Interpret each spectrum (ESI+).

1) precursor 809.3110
> 70 %	177.0543 207.0649 [C11H11O4+]
30–70 %	265.1540 [C14H21N2O3+]
10–30 %	441.2019 [C24H29N2O6+] 633.2640 [C31H41N2O12+]
≤ 10 %	175.0389 [C10H7O3+] 248.1274 [C14H18NO3+] 291.1335 [C15H19N2O4+] 145.0281 [C9H5O2+]
Call: Best ion formula, uncertain: C41H49N2O15+. Estimated probability 0.85. Observed at 5.5 min.

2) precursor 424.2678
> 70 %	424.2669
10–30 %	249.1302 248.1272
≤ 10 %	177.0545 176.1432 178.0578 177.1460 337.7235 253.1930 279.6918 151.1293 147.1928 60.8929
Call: The ion is C26H35N2O3+. The selected precursor is its M+1 isotope peak. Observed at 5.5 min.

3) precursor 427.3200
> 70 %	409.3037 381.3137 [C27H41O+ loss of CH2O2]
30–70 %	248.1276 177.0543 83.0859 [C6H11+] 363.3042 [C27H39+ loss of CH2O2 + H2O] 95.0858 [C7H11+] 311.2354 357.2419 [C23H33O3+ loss of C5H10] 250.1330 191.1790 [C14H23+] 97.1013 [C7H13+] 81.0703 [C6H9+] 249.1295 69.0705 [C5H9+] 109.1012 [C8H13+] 123.1168 [C9H15+] 107.0859 [C8H11+]
10–30 %	339.2304 [C23H31O2+ loss of C5H12O] 409.3490 343.2258 [C22H31O3+ loss of C6H12] 163.1477 [C12H19+]
Call: The ion is C28H43O3+. Estimated probability 0.99. Observed at 5.6 min.

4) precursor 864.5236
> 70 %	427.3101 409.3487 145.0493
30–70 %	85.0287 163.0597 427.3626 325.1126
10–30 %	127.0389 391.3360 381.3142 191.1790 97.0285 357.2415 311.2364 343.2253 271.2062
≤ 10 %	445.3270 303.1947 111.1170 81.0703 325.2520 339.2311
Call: Best ion formula, uncertain: C43H76NO16+. The selected precursor is its M+2 isotope peak. Estimated probability 0.59. Observed at 5.6 min.

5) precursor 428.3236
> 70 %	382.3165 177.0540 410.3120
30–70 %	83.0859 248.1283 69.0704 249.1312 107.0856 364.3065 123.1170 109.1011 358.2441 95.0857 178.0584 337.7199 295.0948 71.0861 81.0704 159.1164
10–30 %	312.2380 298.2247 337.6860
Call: The ion is C28H43O3+. The selected precursor is its M+1 isotope peak. Observed at 5.6 min.

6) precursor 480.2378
> 70 %	480.2372 [C28H34NO6+ (precursor)] 465.2135 [C27H31NO6+•]
10–30 %	450.1898 [C26H28NO6+ loss of C2H6]
Call: Best ion formula, uncertain: C28H34NO6+. Estimated probability 0.52. Observed at 5.6 min.
Ranked candidates for C28H33NO6 [M+H]+: COc1cc(C=C(c2ccc(N(C)C)cc2)c2cc(OC)c(OC)c(OC)c2)cc(OC)c1OC: 0.11; not listed: 0.89

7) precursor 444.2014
> 70 %	310.0831 [C18H14O5+•]
30–70 %	327.0840 58.0659
10–30 %	299.0551 [C16H11O6+] 383.1497 [C22H23O6+ loss of C2H7NO] 267.0642 [C16H11O4+] 309.0751 311.0904 [C18H15O5+] 295.0614
≤ 10 %	299.0864 122.9599 247.1925 138.1628 111.8682 314.2982 229.9324 51.0511 50.0409
Call: Best ion formula, uncertain: C24H30NO7+. Estimated probability 0.63. Observed at 5.6 min.

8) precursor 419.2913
> 70 %	265.1541 [C14H21N2O3+] 177.0543
30–70 %	155.1428 [C10H19O+]
10–30 %	83.0859 [C6H11+] 137.1323 [C10H17+] 248.1287 [C14H18NO3+] 71.0497 [C4H7O+]
≤ 10 %	57.0342 [C3H5O+] 89.1076 [C4H13N2+] 167.0697 [C9H11O3+] 95.0860 [C7H11+] 55.0550 [C4H7+]
Call: Best ion formula, uncertain: C24H39N2O4+. Estimated probability 0.81. Observed at 5.6 min.
Ranked candidates for C24H38N2O4 [M+H]+: 2-(decanoylamino)-6-[(2-phenylacetyl)amino]hexanoic acid, CCCCCCCCCC(=O)NC(CCCCNC(=O)Cc1ccccc1)C(=O)O: 0.38; not listed: 0.62

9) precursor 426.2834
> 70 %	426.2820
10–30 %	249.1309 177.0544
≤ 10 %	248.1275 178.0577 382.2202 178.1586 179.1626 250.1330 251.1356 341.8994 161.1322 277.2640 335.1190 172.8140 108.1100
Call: The ion is C26H37N2O3+. The selected precursor is its M+1 isotope peak. Observed at 5.6 min.

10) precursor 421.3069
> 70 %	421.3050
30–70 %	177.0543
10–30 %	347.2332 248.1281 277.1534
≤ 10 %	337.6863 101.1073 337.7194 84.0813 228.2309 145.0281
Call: Ranked ion formulas (unconfirmed): C22H46O5P+ 0.27. Small ions: 101.1073 C5H13N2+. Observed at 5.7 min.

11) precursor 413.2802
> 70 %	177.0543
30–70 %	149.1322 [C11H17+] 265.1541 [C14H21N2O3+] 413.2786 [C25H37N2O3+ (precursor)]
10–30 %	107.0860 [C8H11+] 248.1283 [C14H18NO3+] 337.7173
≤ 10 %	93.0704 [C7H9+] 89.1082 [C4H13N2+] 297.1726 147.0356 69.0706 [C5H9+] 109.1011 [C8H13+] 100.0165 68.9597
Call: Likely formula C25H36N2O3 ([M+H]+, ion C25H37N2O3+). Estimated probability 0.89. Observed at 5.8 min.

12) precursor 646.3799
> 70 %	305.2468 [C20H33O2+]
10–30 %	85.0288 [C4H5O2+] 287.2362 [C20H31O+] 145.0492 [C6H9O4+]
≤ 10 %	127.0390 [C6H7O3+] 269.2261 [C20H29+] 153.1274 [C10H17O+] 163.0598 [C6H11O5+] 275.2368 [C19H31O+]
Call: Likely formula C32H52O12 ([M+NH4]+, ion C32H56NO12+). Estimated probability 0.83. Observed at 5.8 min.

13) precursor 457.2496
> 70 %	177.0542 457.2470 [C29H33N2O3+ (precursor)]
30–70 %	383.2321 248.1276 [C14H18NO3+] 265.1539 [C14H21N2O3+] 135.1167 [C10H15+]
10–30 %	373.2481 137.0958 [C9H13O+] 439.2929 121.1010 [C9H13+]
≤ 10 %	175.1482 [C13H19+] 210.1273 [C15H16N+] 193.1583 [C13H21O+] 165.1633 [C12H21+] 107.0854 [C8H11+] 89.1077 [C4H13N2+] 165.0908 [C10H13O2+] 109.1012 [C8H13+]
Call: The ion is C29H33N2O3+. This scan alone may not settle the call. Estimated probability 0.92. Observed at 5.8 min.

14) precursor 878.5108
> 70 %	441.3356 [C29H45O3+]
10–30 %	423.3245 [C29H43O2+] 205.1946 [C15H25+] 357.2418 [C23H33O3+] 395.3298 [C28H43O+] 303.1940 [C19H27O3+] 145.0493 [C6H9O4+]
≤ 10 %	85.0289 [C4H5O2+] 97.1013 [C7H13+] 83.0860 [C6H11+] 339.2321 [C23H31O2+] 137.1323 [C10H17+] 343.2259 [C22H31O3+] 81.0702 [C6H9+] 273.1477 [C17H21O3+] 371.2560 163.0598 [C6H11O5+] 311.2361 [C22H31O+] 285.1842 [C19H25O2+] 127.0389 [C6H7O3+] 459.3455 [C29H47O4+] 109.1012 [C8H13+]
Call: Best ion formula, uncertain: C43H76NO17+. Estimated probability 0.80. Observed at 5.8 min.

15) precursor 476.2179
> 70 %	177.0543
10–30 %	300.1695 [C17H22N3O2+] 178.0578
≤ 10 %	145.0282 [C9H5O2+] 72.0812 [C4H10N+] 476.2158 [C27H30N3O5+ (precursor)]
Call: Likely formula C27H29N3O5 ([M+H]+, ion C27H30N3O5+). Estimated probability 0.82. Observed at 5.9 min.

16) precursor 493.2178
> 70 %	177.0543
10–30 %	299.1594 [C14H23N2O5+] 227.1384 [C11H19N2O3+]
≤ 10 %	72.0813 [C4H10N+] 145.0282 [C9H5O2+] 475.2071 [C24H31N2O8+ loss of H2O] 403.1854 [C21H27N2O6+ loss of C3H6O3]
Call: Likely formula C24H32N2O9 ([M+H]+, ion C24H33N2O9+). Estimated probability 0.87. Observed at 5.9 min.

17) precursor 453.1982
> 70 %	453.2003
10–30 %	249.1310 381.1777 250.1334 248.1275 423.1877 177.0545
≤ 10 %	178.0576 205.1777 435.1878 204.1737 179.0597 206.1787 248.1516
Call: Neutral losses: H2O to 435.1878, CH2O to 423.1877. Observed at 6.0 min.

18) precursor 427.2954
> 70 %	163.1478 [C12H19+] 177.0542
30–70 %	265.1541 [C14H21N2O3+]
10–30 %	427.2950 [C26H39N2O3+ (precursor)] 121.1011 [C9H13+] 248.1267
≤ 10 %	107.0858 [C8H11+] 89.1076 [C4H13N2+]
Call: [M+H]+ of C26H38N2O3; a weak lead is COc1cc(C=CC(=O)NCCCCNC23CC4CC(C)(CC(C)(C4)C2)C3)ccc1O or something close to it. Likely class: Cinnamic acids and derivatives. Estimated probability 0.52. Observed at 6.0 min.
Ranked candidates for C26H38N2O3 [M+H]+: COc1cc(C=CC(=O)NCCCCNC23CC4CC(C)(CC(C)(C4)C2)C3)ccc1O: 0.37; not listed: 0.63

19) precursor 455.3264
> 70 %	455.3251 [C28H43N2O3+ (precursor)]
30–70 %	177.0542
10–30 %	248.1273 [C14H18NO3+]
≤ 10 %	279.1695 [C15H23N2O3+] 262.1436 [C15H20NO3+] 208.2058 [C14H26N+] 145.0280 [C9H5O2+] 337.7606 337.7238
Call: Best ion formula, uncertain: C28H43N2O3+. Estimated probability 0.73. Observed at 6.1 min.

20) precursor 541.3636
> 70 %	541.3635 [C32H49N2O5+ (precursor)]
30–70 %	248.1275 [C14H18NO3+]
10–30 %	177.0544 294.2424 [C18H32NO2+]
≤ 10 %	337.7356 337.7720 509.3398 344.7427
Call: Best ion formula, uncertain: C32H49N2O5+. Estimated probability 0.51. Observed at 6.2 min.

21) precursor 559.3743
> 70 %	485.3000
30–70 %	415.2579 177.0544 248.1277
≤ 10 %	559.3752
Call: Ranked ion formulas (unconfirmed): C32H51N2O6+ 0.30. Observed at 6.2 min.

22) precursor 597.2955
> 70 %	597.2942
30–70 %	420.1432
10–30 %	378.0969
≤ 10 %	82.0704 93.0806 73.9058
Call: Ranked ion formulas (unconfirmed): C36H41N2O6+ 0.15. Observed at 6.3 min.

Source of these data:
Source: Nandina domestica
Instrument: Orbitrap Fusion
Study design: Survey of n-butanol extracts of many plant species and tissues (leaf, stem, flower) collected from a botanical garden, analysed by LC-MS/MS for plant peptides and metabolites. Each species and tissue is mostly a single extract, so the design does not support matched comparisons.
Material: stem
Setting: botanical garden, adult live plants
Dataset: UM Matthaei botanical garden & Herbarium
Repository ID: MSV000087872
